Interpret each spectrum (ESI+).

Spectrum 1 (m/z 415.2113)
60.0566(1695)
81.0707(2225) [C6H9+]
89.0595(1404)
119.0862(9999) [C9H11+]
125.0602(1846) [C7H9O2+]
133.0643(1022) [C9H9O+]
151.1475(801) [C11H19+]
157.0994(1301)
196.1261(525)
252.1804(539)
267.1768(1456)
279.1379(528) [C19H19O2+]
353.2157(1578)
355.1916(479) [C22H27O4+ loss of C2H4O2]
372.1350(2044)
372.2257(500)
374.2488(1019)
400.7864(891)
-> Ion formula probably C24H31O6+. Observed at 409 s.
Possible structures for C24H30O6 [M+H]+ (probability): Austinoneol, C=C1C2(C)CC3=C(C)C4(C=CC(=O)OC4(C)C)CCC3(C)C1(C(=O)OC)C(=O)C2O: 0.13; none of these: 0.87

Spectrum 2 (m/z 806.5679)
55.0542(4204) [C4H7+]
81.0680(3718)
83.0861(3423) [C6H11+]
89.0607(2236)
95.0840(2442)
111.1179(4433) [C8H15+]
119.0825(2091)
146.9828(6108)
199.0957(2036) [C10H15O4+]
259.2376(2391)
276.2668(9999) [C17H35NNa+]
294.2763(3620) [C17H37NNaO+]
308.2935(3396)
369.3233(1889)
439.1987(2793)
441.2135(3042)
623.4972(2998)
748.5010(2427) [C41H74NaO8P+•]
-> Probably PC O-36:4;O, C44H82NO8P, as [M+Na]+. A better scan would help confirm this. Observed at 415 s.

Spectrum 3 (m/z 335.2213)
67.0543(3569) [C5H7+]
71.0501(7006) [C4H7O+]
91.0538(3484) [C7H7+]
93.0709(3386) [C7H9+]
95.0848(6191) [C7H11+]
107.0859(3064) [C8H11+]
160.0746(1988)
164.9203(1295)
201.1637(9999) [C15H21+]
202.1687(4074)
209.0079(3037)
221.1269(3215)
231.0487(2912)
235.1517(4821)
243.1716(1821)
247.0910(3657)
276.0937(1839)
290.1545(1344)
-> Ion formula probably C20H31O4+. Observed at 430 s.

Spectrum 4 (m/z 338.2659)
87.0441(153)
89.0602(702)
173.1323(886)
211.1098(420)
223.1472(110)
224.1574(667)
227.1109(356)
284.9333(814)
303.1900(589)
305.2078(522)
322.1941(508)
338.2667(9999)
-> Small ions: 89.0602 C4H9O2+, 87.0441 C4H7O2+. Commonly read as 89.0602 (polyethylene glycol unit), though other structures fit. No formula scored well. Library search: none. Observed at 439 s.

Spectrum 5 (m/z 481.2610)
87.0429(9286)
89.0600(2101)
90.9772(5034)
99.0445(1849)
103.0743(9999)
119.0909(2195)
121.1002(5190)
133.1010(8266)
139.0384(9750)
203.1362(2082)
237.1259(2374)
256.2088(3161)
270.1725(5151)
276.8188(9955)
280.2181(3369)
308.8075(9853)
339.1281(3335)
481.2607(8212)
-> Small ions: 133.1010 C10H13+, 99.0445 C5H7O2+, 89.0600 C4H9O2+. Commonly read as 89.0600 (polyethylene glycol unit), though other structures fit. No formula scored well. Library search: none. Observed at 443 s.

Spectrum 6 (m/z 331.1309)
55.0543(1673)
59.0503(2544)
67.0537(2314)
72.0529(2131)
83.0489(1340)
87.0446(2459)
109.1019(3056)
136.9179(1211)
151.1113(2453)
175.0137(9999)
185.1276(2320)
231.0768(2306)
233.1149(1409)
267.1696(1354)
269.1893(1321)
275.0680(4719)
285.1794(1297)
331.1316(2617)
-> Losses from the precursor: C4H8 to 275.0680. Small ions: 83.0489 C5H7O+, 55.0543 C4H7+. No formula scored well. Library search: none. Observed at 448 s.

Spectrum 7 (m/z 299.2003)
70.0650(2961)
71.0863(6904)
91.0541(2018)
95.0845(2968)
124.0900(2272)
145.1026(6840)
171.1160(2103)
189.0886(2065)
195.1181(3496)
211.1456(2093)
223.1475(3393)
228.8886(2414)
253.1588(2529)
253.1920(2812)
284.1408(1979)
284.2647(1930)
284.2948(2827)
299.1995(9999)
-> Losses from the precursor: C2H6O to 253.1588. Small ions: 91.0541 C7H7+, 70.0650 C4H8N+. Commonly read as 91.0541 (benzyl or tropylium), 70.0650 (proline immonium), though other structures fit. No formula scored well. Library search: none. Observed at 453 s.

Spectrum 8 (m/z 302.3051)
81.0708(387) [C6H9+]
85.0648(664) [C5H9O+]
88.0762(2232) [C4H10NO+]
88.0972(104)
102.0910(635) [C5H12NO+]
106.0861(2074) [C4H12NO2+]
143.0852(662)
155.0881(407)
189.0568(123)
199.1112(197)
237.0233(558)
244.1490(204)
257.1884(243)
259.1096(296)
284.2935(890)
285.1797(336)
285.2958(521)
302.3059(9999) [precursor]
-> Ion formula C18H40NO2+; adduct and structure open. Observed at 455 s.
Possible structures (probability): stearic acid, CCCCCCCCCCCCCCCCCC(=O)O as [M+NH4]+: 0.30; 2,2'-(Tetradecylimino)diethanol, CCCCCCCCCCCCCCN(CCO)CCO as [M+H]+: 0.16; none of these: 0.54

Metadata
Sample origin: Tolypocladium inflatum
Mass spectrometer: 6545 Q-TOF LC/MS
Preparation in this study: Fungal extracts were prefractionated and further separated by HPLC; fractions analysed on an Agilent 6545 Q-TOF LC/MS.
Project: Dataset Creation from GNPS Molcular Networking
